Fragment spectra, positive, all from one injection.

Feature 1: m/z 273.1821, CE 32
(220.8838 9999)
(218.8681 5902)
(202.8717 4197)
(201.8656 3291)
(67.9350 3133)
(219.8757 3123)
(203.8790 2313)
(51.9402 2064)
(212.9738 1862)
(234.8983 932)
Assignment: Reads as inorganic or metal-containing ion. The spectrum may be mixed. Elutes at 15.2 min.

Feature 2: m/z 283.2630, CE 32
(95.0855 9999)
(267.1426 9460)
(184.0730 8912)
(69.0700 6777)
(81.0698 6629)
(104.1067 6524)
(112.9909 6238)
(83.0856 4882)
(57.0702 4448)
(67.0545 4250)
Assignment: Low-mass fragments fit 95.0855 C7H11+, 83.0856 C6H11+, 81.0698 C6H9+, 69.0700 C5H9+, 67.0545 C5H7+, 57.0702 C4H9+. The spectrum may be mixed. Elutes at 15.2 min.

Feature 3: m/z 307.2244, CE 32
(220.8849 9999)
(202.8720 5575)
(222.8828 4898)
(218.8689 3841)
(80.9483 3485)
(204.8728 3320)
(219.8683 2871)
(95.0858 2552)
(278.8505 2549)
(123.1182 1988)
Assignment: Best ion formula, uncertain: C17H32NaO3+. This ion alone may not settle the call. The spectrum may be mixed. Elutes at 15.2 min.

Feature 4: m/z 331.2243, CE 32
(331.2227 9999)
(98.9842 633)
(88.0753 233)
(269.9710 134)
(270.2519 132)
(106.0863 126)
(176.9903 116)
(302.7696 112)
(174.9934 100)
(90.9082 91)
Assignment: Low-mass fragments fit 106.0863 C4H12NO2+, 88.0753 C4H10NO+. Elutes at 15.3 min.

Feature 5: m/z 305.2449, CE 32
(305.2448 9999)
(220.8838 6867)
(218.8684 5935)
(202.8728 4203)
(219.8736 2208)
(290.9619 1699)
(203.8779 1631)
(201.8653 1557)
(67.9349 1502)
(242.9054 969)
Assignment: The ion is C18H34NaO2+. This ion alone may not settle the call. Much of the strong signal is not assigned to this ion. The spectrum may be mixed. Elutes at 15.2 min.

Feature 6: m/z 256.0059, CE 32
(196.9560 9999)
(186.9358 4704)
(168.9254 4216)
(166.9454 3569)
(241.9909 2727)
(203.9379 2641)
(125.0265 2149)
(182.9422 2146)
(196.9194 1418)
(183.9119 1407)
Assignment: Reads as inorganic or metal-containing ion. Elutes at 15.2 min.

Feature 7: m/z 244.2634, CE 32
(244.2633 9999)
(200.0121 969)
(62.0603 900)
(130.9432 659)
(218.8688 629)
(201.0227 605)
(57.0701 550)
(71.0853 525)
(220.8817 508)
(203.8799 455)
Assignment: Ion C15H34NO+, likely [M+H]+ of C15H33NO; structure open. Elutes at 15.2 min.

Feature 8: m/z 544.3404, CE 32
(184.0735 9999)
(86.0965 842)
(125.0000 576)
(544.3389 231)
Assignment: A weak lead: LPC 20:4, C28H50NO7P, [M+H]+. Elutes at 15.3 min.
Annotated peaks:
  86.0965 C5H12N+
  125.0000 C2H6O4P+
  184.0735 C5H15NO4P+
  544.3389 precursor

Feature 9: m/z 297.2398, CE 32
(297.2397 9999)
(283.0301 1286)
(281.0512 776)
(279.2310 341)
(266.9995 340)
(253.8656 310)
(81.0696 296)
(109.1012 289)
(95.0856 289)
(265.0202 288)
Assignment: Low-mass fragments fit 95.0856 C7H11+, 81.0696 C6H9+. The spectrum may be mixed. Elutes at 15.3 min.

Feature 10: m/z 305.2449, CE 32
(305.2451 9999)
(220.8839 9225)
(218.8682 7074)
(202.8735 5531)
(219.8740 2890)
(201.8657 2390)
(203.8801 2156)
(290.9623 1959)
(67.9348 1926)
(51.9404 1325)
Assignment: The ion is C18H34NaO2+. This ion alone may not settle the call. Much of the strong signal is not assigned to this ion. The spectrum may be mixed. Elutes at 15.3 min.

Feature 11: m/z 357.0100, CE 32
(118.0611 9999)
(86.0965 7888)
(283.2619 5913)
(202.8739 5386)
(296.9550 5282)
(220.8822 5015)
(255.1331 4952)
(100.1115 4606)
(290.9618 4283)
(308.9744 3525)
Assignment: Reads as inorganic or metal-containing ion. This scan alone may not settle the call. The spectrum may be mixed. Elutes at 15.2 min.

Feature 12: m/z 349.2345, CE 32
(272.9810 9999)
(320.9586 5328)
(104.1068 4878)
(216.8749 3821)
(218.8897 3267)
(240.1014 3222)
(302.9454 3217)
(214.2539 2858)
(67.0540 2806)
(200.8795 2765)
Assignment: Low-mass fragments fit 104.1068 C5H14NO+, 67.0540 C5H7+. The spectrum may be mixed. Elutes at 15.3 min.

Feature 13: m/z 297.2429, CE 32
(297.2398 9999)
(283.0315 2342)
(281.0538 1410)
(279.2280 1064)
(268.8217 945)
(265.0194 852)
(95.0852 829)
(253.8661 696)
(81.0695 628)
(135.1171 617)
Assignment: Low-mass fragments fit 135.1171 C10H15+, 95.0852 C7H11+, 81.0695 C6H9+. Elutes at 15.2 min.

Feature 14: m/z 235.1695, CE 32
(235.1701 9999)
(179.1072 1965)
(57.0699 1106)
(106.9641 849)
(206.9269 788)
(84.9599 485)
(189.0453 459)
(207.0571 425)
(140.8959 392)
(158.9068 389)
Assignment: The ion is C15H23O2+. The spectrum may be mixed. Elutes at 15.3 min.

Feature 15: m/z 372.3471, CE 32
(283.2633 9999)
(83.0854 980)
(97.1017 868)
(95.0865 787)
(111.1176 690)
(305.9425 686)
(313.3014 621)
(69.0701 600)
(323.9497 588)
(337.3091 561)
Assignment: Ion C22H46NO3+, likely [M+NH4]+ of C22H42O3; structure open. Elutes at 15.2 min.
Annotated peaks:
  69.0701 C5H9+
  83.0854 C6H11+
  95.0865 C7H11+
  97.1017 C7H13+
  111.1176 C8H15+
  283.2633 C18H35O2+ (C4H11NO lost)

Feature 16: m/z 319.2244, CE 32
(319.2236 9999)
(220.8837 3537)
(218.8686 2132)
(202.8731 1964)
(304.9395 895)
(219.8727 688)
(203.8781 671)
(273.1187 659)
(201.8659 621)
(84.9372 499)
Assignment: Best ion formula, uncertain: C18H32NaO3+. This ion alone may not settle the call. Elutes at 15.2 min.

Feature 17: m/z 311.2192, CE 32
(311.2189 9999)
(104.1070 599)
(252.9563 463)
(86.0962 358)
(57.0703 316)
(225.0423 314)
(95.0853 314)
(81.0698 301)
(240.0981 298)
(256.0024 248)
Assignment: Low-mass fragments fit 104.1070 C5H14NO+, 95.0853 C7H11+, 86.0962 C5H12N+, 81.0698 C6H9+, 57.0703 C4H9+. Elutes at 15.3 min.

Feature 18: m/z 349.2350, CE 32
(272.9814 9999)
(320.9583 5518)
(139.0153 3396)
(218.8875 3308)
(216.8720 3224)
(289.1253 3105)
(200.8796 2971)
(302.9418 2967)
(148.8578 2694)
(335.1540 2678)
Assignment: Best ion formula, uncertain: C19H34NaO4+. This ion alone may not settle the call. The spectrum may be mixed. Elutes at 15.2 min.

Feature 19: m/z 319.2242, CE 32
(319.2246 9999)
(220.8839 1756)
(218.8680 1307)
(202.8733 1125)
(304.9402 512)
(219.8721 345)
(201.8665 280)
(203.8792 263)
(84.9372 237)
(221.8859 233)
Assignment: Best ion formula, uncertain: C18H32NaO3+. This ion alone may not settle the call. Elutes at 15.2 min.

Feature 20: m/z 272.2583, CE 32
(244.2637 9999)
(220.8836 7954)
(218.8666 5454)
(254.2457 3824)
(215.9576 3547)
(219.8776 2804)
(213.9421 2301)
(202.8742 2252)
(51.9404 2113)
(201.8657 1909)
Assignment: Mass differences fit CO to 244.2637. Elutes at 15.3 min.

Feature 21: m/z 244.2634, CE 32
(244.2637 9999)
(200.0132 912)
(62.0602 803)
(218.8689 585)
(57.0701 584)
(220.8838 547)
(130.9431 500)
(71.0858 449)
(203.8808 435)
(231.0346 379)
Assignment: Ion C15H34NO+, likely [M+H]+ of C15H33NO; structure open. Elutes at 15.3 min.

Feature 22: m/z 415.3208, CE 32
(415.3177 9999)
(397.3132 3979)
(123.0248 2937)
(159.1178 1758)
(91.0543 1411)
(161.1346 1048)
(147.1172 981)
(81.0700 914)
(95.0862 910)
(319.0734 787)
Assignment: Low-mass fragments fit 147.1172 C11H15+, 91.0543 C7H7+, 81.0700 C6H9+. Elutes at 15.3 min.

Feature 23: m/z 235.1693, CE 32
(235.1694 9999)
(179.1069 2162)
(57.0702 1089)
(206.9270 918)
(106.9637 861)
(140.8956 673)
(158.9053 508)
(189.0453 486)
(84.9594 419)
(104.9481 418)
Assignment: The ion is C15H23O2+. The spectrum may be mixed. Elutes at 15.2 min.

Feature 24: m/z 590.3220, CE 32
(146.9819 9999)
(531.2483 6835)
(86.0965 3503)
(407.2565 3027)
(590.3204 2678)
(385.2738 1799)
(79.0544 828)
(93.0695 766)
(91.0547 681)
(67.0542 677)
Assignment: A weak lead: LPC 22:6, C30H50NO7P, [M+Na]+. Elutes at 15.3 min.
Annotated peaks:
  67.0542 C5H7+
  79.0544 C6H7+
  86.0965 C5H12N+
  91.0547 C7H7+
  93.0695 C7H9+
  146.9819 C2H5NaO4P+
  385.2738 C25H37O3+
  531.2483 C27H41NaO7P+ (C3H9N lost)
  590.3204 precursor

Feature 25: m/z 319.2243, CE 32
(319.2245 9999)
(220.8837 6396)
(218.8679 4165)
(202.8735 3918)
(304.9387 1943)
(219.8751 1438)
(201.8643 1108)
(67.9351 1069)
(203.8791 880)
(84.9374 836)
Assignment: Best ion formula, uncertain: C18H32NaO3+. This ion alone may not settle the call. Much of the strong signal is not assigned to this ion. Elutes at 15.3 min.

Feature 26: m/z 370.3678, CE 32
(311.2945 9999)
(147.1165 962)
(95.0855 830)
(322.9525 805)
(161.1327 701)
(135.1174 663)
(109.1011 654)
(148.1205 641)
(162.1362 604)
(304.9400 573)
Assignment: Mass differences fit C3H9N to 311.2945. Candidate ion formulas, none certain: C23H48NO2+ (score 0.79, explains 60%). The first would be C23H47NO2 as [M+H]+. Assuming C23H48NO2+: peaks explained: 311.2945 C20H39O2+, 161.1327 C12H17+, 147.1165 C11H15+, 135.1174 C10H15+, 109.1011 C8H13+, 95.0855 C7H11+. The spectrum may be mixed. Elutes at 15.3 min.

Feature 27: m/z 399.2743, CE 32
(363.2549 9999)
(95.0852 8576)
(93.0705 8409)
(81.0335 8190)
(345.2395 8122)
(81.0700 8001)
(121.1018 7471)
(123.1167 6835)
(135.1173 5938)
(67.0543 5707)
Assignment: The ion is C22H39O6+. Elutes at 15.3 min.
Annotated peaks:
  67.0543 C5H7+
  81.0335 C5H5O+
  81.0700 C6H9+
  93.0705 C7H9+
  95.0852 C7H11+
  121.1018 C9H13+
  123.1167 C9H15+
  135.1173 C10H15+

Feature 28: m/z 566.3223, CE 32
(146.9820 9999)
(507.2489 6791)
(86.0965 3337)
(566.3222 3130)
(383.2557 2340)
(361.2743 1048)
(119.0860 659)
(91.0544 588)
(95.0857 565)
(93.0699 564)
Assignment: Ion C28H50NNaO7P+, likely [M+Na]+ of C28H50NO7P; structure open. Class: Glycerophospholipids. Elutes at 15.3 min.
Annotated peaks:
  86.0965 C5H12N+
  91.0544 C7H7+
  93.0699 C7H9+
  95.0857 C7H11+
  119.0860 C9H11+
  146.9820 C2H5NaO4P+
  361.2743 C23H37O3+
  507.2489 C25H41NaO7P+ (C3H9N lost)
  566.3222 precursor

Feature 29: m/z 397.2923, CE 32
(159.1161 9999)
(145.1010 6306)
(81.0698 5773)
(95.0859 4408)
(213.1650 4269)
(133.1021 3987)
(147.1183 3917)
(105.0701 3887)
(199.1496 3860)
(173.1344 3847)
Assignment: Best ion formula, uncertain: C23H41O5+. The spectrum may be mixed. Elutes at 15.2 min.
Annotated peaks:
  81.0698 C6H9+
  95.0859 C7H11+
  105.0701 C8H9+
  133.1021 C10H13+
  145.1010 C11H13+
  159.1161 C12H15+
  213.1650 C16H21+

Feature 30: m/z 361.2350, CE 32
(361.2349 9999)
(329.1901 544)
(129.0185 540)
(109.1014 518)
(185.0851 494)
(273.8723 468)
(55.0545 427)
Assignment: Best ion formula, uncertain: C20H34NaO4+. This ion alone may not settle the call. Elutes at 15.3 min.

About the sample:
Species: Homo sapiens
Instrument: Thermo Q Exactive HF-X Orbitrap
Run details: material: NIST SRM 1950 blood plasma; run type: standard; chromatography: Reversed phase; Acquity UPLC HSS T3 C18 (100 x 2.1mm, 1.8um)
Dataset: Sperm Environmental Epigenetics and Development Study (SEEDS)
